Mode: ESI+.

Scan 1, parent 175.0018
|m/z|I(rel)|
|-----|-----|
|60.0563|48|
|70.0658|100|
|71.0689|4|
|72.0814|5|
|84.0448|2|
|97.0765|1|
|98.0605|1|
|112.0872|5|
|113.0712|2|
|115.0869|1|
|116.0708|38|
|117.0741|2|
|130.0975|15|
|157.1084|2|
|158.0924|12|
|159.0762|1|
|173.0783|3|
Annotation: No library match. No formula scored well. RT = 0.4 min

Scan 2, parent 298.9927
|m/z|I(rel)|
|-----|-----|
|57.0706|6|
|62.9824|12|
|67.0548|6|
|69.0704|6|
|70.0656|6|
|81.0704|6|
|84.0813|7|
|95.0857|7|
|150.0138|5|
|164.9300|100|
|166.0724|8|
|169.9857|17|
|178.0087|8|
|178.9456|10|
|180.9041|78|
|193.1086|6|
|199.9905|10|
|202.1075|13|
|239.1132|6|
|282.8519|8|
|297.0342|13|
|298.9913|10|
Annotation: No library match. No formula scored well. By mass alone: 95.0857 C7H11+, 84.0813 C5H10N+, 81.0704 C6H9+, 70.0656 C4H8N+, 69.0704 C5H9+, 67.0548 C5H7+, 57.0706 C4H9+. RT = 0.4 min

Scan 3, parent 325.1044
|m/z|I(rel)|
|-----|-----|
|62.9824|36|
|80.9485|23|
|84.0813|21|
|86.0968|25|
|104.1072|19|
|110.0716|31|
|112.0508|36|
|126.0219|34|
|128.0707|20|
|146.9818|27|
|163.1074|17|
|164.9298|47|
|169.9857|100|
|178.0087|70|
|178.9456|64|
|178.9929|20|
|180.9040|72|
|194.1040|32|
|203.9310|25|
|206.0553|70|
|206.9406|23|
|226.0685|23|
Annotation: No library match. No formula scored well. By mass alone: 112.0508 C4H6N3O+, 110.0716 C5H8N3+, 104.1072 C5H14NO+, 86.0968 C5H12N+, 84.0813 C5H10N+. Commonly read as 110.0716 (histidine immonium), 104.1072 (choline), 86.0968 (leucine or isoleucine immonium), though other structures fit. RT = 0.4 min

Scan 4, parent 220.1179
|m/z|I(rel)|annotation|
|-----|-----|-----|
|60.0815|4|C3H10N+ loss of C6H8O5|
|72.0450|4||
|84.0812|3||
|85.0289|20|C4H5O2+ loss of C5H13NO3|
|85.0653|3||
|86.0968|3||
|90.0554|29|C3H8NO2+ loss of C6H10O3|
|98.0240|5|C4H4NO2+ loss of C5H14O3|
|104.1073|100|C5H14NO+ loss of C4H4O4|
|116.0343|4||
|124.0757|5|C7H10NO+ loss of C2H8O4|
|130.0652|11|C9H8N+ loss of H10O5|
|132.0444|8|C8H6NO+ loss of CH12O4|
|154.9415|3||
|157.0761|7||
|158.0600|18||
|175.0866|27||
|184.0967|6|C9H14NO3+ loss of 2 H2O|
|197.9518|4||
|202.1074|8|C9H16NO4+ loss of H2O|
|218.1385|5||
|220.1176|15|C9H18NO5+ (precursor)|
Annotation: Tentatively pantothenic acid, CC(C)(CO)C(O)C(=O)NCCC(=O)O (C9H17NO5, [M+H]+). RT = 0.4 min.
Chance of each structure for C9H17NO5 [M+H]+: pantothenic acid, CC(C)(CO)C(O)C(=O)NCCC(=O)O (0.64); CC(C)(CO)C(O)C(=O)OCCC(N)=O (0.09); 3-[(2,4-dihydroxy-4-methylpentanoyl)amino]propanoic acid, CC(C)(O)CC(O)C(=O)NCCC(=O)O (0.05); 3-[(3,5-dihydroxy-3-methylpentanoyl)amino]propanoic acid, CC(O)(CCO)CC(=O)NCCC(=O)O (0.04); none of these (0.18)

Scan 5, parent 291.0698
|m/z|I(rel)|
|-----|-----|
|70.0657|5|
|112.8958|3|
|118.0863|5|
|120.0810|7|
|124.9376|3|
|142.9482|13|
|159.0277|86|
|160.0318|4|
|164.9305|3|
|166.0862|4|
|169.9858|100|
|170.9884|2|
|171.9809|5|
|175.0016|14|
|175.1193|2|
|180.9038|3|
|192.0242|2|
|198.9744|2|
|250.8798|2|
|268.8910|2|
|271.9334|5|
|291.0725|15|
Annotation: The ion is C10H12N4NaO5+. Another ion of the same compound would help confirm this. RT = 0.4 min

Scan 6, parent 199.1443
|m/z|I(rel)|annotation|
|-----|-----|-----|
|55.0550|5|C4H7+ loss of C6H12N2O2|
|60.0815|5|C3H10N+ loss of C7H9NO2|
|62.9824|7||
|67.0549|5|C5H7+ loss of C5H12N2O2|
|69.0705|5|C5H9+ loss of C5H10N2O2|
|70.0657|17|C4H8N+ loss of C6H11NO2|
|72.0814|5|C4H10N+ loss of C6H9NO2|
|79.0548|4|C6H7+ loss of C4H12N2O2|
|80.9485|5||
|81.0704|8|C6H9+ loss of C4H10N2O2|
|84.0448|5|C4H6NO+ loss of C6H13NO|
|84.0813|7|C5H10N+ loss of C5H9NO2|
|86.0968|21|C5H12N+ loss of C5H7NO2|
|93.0703|4|C7H9+ loss of C3H10N2O2|
|95.0859|7|C7H11+ loss of C3H8N2O2|
|98.9845|11||
|100.0760|100|C5H10NO+ loss of C5H9NO|
|100.1124|11|C6H14N+ loss of C4H5NO2|
|101.0793|6||
|116.0707|11|C5H10NO2+ loss of C5H9N|
|138.0533|4||
|139.0154|22||
Annotation: Best ion formula, uncertain: C10H19N2O2+. The call may need more than this one scan. RT = 0.4 min

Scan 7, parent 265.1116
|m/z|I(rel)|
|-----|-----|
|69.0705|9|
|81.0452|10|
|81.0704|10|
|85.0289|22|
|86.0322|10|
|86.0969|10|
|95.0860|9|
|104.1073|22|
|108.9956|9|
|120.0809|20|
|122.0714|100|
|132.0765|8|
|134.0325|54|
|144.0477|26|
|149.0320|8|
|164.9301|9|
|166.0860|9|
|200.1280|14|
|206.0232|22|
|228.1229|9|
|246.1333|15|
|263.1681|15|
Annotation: Best ion formula, uncertain: C12H17N4OS+. RT = 0.4 min

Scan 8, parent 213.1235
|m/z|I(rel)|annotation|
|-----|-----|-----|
|55.0549|13|C4H7+ loss of C6H10N2O3|
|67.0548|14|C5H7+ loss of C5H10N2O3|
|69.0705|16|C5H9+ loss of C5H8N2O3|
|70.0657|100|C4H8N+ loss of C6H9NO3|
|72.0814|26|C4H10N+ loss of C6H7NO3|
|74.0065|20||
|76.0221|12||
|81.0704|19|C6H9+ loss of C4H8N2O3|
|84.0449|16|C4H6NO+ loss of C6H11NO2|
|84.0812|25|C5H10N+ loss of C5H7NO3|
|88.0762|14|C4H10NO+ loss of C6H7NO2|
|95.0860|19|C7H11+ loss of C3H6N2O3|
|96.9222|18||
|112.1125|19|C7H14N+ loss of C3H3NO3|
|116.0708|23|C5H10NO2+ loss of C5H7NO|
|129.1388|12|C7H17N2+ loss of C3O3|
|152.0378|12||
|156.9746|23||
|170.9140|16||
|188.9246|11||
|193.9301|25||
|213.1241|43|C10H17N2O3+ (precursor)|
Annotation: Best ion formula, uncertain: C10H17N2O3+. RT = 0.4 min.
Chance of each structure for C10H16N2O3 [M+H]+: Butabarbital, CCC(C)C1(CC)C(=O)N=C(O)NC1=O (0.30); none of these (0.70)

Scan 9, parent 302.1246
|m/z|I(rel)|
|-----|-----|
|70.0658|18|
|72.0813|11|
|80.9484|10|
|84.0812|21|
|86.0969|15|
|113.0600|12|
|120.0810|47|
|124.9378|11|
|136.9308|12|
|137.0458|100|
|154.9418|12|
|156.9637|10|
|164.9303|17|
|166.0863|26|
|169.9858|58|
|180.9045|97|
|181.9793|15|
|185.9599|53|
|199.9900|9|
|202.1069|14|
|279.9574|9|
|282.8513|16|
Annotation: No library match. No formula scored well. By mass alone: 120.0810 C8H10N+, 113.0600 C6H9O2+, 86.0969 C5H12N+, 84.0812 C5H10N+, 72.0813 C4H10N+, 70.0658 C4H8N+. Commonly read as 120.0810 (phenylalanine immonium), 86.0969 (leucine or isoleucine immonium), 84.0812 (lysine or pipecolate immonium), though other structures fit. RT = 0.4 min

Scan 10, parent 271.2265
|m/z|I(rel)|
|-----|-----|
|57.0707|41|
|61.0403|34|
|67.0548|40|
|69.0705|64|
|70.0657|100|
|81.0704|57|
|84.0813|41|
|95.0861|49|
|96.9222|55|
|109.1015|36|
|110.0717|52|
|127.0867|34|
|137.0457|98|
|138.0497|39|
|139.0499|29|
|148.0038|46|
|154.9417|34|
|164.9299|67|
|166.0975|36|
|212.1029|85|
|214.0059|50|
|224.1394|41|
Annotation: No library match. No formula scored well. By mass alone: 109.1015 C8H13+, 95.0861 C7H11+, 81.0704 C6H9+, 70.0657 C4H8N+, 69.0705 C5H9+, 67.0548 C5H7+, 57.0707 C4H9+. Commonly read as 70.0657 (proline immonium), though other structures fit. RT = 0.4 min

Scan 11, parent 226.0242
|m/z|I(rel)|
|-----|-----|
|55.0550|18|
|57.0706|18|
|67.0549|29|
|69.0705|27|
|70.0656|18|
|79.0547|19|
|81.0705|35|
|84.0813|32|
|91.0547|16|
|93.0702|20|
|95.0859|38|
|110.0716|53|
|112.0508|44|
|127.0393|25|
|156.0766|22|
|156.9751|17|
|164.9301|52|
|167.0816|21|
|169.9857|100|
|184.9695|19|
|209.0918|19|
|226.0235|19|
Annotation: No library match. No formula scored well. By mass alone: 112.0508 C4H6N3O+. RT = 0.4 min

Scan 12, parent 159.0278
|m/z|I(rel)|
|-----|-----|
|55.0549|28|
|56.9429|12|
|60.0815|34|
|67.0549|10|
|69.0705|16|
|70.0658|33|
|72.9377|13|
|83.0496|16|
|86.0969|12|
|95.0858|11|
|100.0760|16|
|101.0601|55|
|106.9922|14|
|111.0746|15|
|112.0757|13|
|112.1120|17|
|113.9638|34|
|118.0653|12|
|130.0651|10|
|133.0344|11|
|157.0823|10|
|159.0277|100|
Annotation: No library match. No formula scored well. By mass alone: 83.0496 C5H7O+, 55.0549 C4H7+. RT = 0.4 min

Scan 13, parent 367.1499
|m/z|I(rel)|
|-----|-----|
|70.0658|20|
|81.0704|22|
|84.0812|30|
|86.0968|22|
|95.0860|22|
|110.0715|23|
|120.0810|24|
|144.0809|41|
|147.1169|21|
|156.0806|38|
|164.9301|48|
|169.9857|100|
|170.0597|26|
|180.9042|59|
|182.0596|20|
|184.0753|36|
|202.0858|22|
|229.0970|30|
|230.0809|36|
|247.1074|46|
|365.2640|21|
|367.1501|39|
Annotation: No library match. No formula scored well. By mass alone: 156.0806 C11H10N+, 147.1169 C11H15+, 144.0809 C10H10N+, 120.0810 C8H10N+, 110.0715 C5H8N3+, 95.0860 C7H11+, 86.0968 C5H12N+, 84.0812 C5H10N+, 81.0704 C6H9+, 70.0658 C4H8N+. Commonly read as 120.0810 (phenylalanine immonium), 110.0715 (histidine immonium), 84.0812 (lysine or pipecolate immonium), though other structures fit. RT = 0.4 min

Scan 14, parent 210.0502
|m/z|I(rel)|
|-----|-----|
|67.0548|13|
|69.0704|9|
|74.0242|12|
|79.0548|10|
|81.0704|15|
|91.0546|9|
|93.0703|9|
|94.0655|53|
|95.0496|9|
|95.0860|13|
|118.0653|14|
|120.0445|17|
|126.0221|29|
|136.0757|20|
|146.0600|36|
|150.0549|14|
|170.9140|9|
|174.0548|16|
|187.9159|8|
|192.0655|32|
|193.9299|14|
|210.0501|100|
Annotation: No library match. No formula scored well. By mass alone: 74.0242 C2H4NO2+. RT = 0.4 min

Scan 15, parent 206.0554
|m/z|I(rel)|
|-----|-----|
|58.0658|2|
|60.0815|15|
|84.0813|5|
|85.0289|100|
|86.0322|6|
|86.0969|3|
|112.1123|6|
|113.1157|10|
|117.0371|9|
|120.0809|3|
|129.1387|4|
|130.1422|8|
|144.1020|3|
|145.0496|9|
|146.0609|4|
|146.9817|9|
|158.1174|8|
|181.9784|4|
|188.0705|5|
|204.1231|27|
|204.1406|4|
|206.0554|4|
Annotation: The ion is C5H14NNaO4P+. Another ion of the same compound would help confirm this. RT = 0.4 min

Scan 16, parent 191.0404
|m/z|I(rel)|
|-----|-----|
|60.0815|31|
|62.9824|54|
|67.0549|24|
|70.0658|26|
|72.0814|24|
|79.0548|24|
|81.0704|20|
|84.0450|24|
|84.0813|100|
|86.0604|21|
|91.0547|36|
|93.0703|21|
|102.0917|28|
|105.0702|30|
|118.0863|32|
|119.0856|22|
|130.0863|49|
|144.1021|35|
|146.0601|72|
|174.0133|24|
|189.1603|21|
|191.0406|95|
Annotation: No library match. No formula scored well. RT = 0.5 min

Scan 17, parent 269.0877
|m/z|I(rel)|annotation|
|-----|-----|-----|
|55.0550|5|C4H7+|
|57.0706|7|C4H9+|
|67.0549|6|C5H7+|
|69.0704|6|C5H9+|
|70.0657|7|C4H8N+ loss of C6H5N3O5|
|71.0861|4||
|81.0704|8|C6H9+ loss of C4H4N4O5|
|84.0813|4||
|86.0969|6||
|95.0859|8|C7H11+ loss of C3H2N4O5|
|97.0652|5|C6H9O+ loss of C4H4N4O4|
|110.0715|6|C5H8N3+ loss of C5H5NO5|
|120.0445|5|C7H6NO+ loss of C3H7N3O4|
|136.0618|11|C4H10NO4+ loss of C6H3N3O|
|137.0458|100|C5H5N4O+ loss of C5H8O4|
|138.0498|4||
|153.0406|6|C5H5N4O2+ loss of C5H8O3|
|154.9417|4||
|164.9300|9||
|169.9858|12||
|210.0502|14||
|251.2007|4||
Annotation: Likely Inosine, O=c1nc[nH]c2c1ncn2C1OC(CO)C(O)C1O (C10H12N4O5, [M+H]+). RT = 0.5 min.
Chance of each structure for C10H12N4O5 [M+H]+: Inosine, O=c1nc[nH]c2c1ncn2C1OC(CO)C(O)C1O (0.73); Allopurinol riboside, OCC1OC(n2ncc3c(O)ncnc32)C(O)C1O (0.16); none of these (0.11)

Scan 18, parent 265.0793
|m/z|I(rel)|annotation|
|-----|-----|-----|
|67.0549|12|C5H7+ loss of C5H7N2NaO5|
|69.0705|12|C5H9+ loss of C5H5N2NaO5|
|81.0452|12|C4H5N2+ loss of C6H9NaO5|
|81.0704|16|C6H9+ loss of C4H5N2NaO5|
|85.0289|27|C4H5O2+ loss of C6H9N2NaO3|
|86.0970|13|C5H12N+ loss of C5H2NNaO5|
|95.0860|15|C7H11+ loss of C3H3N2NaO5|
|100.0761|17|C5H10NO+ loss of C5H4NNaO4|
|104.1073|21||
|108.9956|11||
|120.0810|51|C8H10N+ loss of C2H4NNaO5|
|122.0714|100||
|132.0768|11||
|134.0186|13||
|134.0322|52||
|144.0479|26||
|149.0322|14|C5H6N2NaO2+ loss of C5H8O3|
|166.0862|30|C9H12NO2+ loss of CH2NNaO3|
|206.0232|29||
|246.1338|12||
|263.1658|18||
|265.0787|31|C10H14N2NaO5+ (precursor)|
Annotation: Ion C10H14N2NaO5+, likely [M+Na]+ of C10H14N2O5; structure open. A better scan would help confirm this. RT = 0.5 min.
Chance of each structure for C10H14N2O5 [M+Na]+: Thymidine, Cc1cn(C2CC(O)C(CO)O2)c(=O)[nH]c1=O (0.12); none of these (0.88)

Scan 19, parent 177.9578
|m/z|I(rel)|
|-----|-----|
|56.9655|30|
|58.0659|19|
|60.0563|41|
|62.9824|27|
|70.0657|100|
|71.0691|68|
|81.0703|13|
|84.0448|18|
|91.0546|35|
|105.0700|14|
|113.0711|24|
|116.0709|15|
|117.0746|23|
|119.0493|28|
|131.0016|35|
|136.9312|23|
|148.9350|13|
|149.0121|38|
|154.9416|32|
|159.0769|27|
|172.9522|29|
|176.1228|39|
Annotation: Likely inorganic or metal-containing ion. A better scan would help confirm this. RT = 0.5 min

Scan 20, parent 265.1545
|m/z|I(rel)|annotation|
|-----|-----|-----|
|67.0548|14|C5H7+ loss of C9H14N2O3|
|69.0705|13|C5H9+ loss of C9H12N2O3|
|81.0452|12|C4H5N2+ loss of C10H16O3|
|81.0704|19|C6H9+ loss of C8H12N2O3|
|85.0289|24|C4H5O2+ loss of C10H16N2O|
|86.0969|11|C5H12N+ loss of C9H9NO3|
|95.0859|19|C7H11+ loss of C7H10N2O3|
|98.9757|12||
|100.0760|21|C5H10NO+ loss of C9H11NO2|
|104.1073|23|C5H14NO+ loss of C9H7NO2|
|111.0443|13|C6H7O2+ loss of C8H14N2O|
|120.0809|64|C8H10N+ loss of C6H11NO3|
|122.0714|100||
|134.0187|14||
|134.0322|52||
|144.0476|28||
|149.0323|18||
|166.0862|36|C9H12NO2+ loss of C5H9NO|
|200.1279|14|C10H18NO3+ loss of C4H3N|
|206.0230|28||
|246.1330|15||
|263.1664|14||
Annotation: Best ion formula, uncertain: C14H21N2O3+. The call may need more than this one scan. RT = 0.5 min.
Chance of each structure for C14H20N2O3 [M+H]+: 2-(5-aminopentanoylamino)-3-phenylpropanoic acid, NCCCCC(=O)NC(Cc1ccccc1)C(=O)O (0.42); none of these (0.58)

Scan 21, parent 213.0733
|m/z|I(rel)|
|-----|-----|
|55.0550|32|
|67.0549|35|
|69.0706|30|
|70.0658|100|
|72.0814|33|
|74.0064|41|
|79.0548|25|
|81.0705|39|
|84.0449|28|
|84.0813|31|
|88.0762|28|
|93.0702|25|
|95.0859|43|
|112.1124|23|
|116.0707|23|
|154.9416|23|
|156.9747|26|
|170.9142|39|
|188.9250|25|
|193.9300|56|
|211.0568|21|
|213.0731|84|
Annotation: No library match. No formula scored well. By mass alone: 84.0449 C4H6NO+, 81.0705 C6H9+, 69.0706 C5H9+, 67.0549 C5H7+, 55.0550 C4H7+. Commonly read as 84.0449 (glutamate or glutamine fragment), though other structures fit. RT = 0.5 min

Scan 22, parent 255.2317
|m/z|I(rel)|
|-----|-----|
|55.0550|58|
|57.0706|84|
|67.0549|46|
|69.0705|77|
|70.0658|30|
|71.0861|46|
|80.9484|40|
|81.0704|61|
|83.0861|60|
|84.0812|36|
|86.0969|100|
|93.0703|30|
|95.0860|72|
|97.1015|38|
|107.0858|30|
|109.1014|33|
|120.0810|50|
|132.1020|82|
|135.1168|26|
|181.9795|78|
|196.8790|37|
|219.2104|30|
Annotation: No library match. No formula scored well. By mass alone: 109.1014 C8H13+, 97.1015 C7H13+, 95.0860 C7H11+, 83.0861 C6H11+, 81.0704 C6H9+, 71.0861 C5H11+, 69.0705 C5H9+, 67.0549 C5H7+, 57.0706 C4H9+, 55.0550 C4H7+. RT = 0.5 min

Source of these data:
Organism or sample type: Mus musculus
Instrument: Q Exactive
Material: heart slices
Treatment: vehicle
Method: C8 column, positive mode, Q Exactive
Latitude and longitude as deposited: 35.19 N, 97.44 W
Extract: methanol-water (1:1)
Study: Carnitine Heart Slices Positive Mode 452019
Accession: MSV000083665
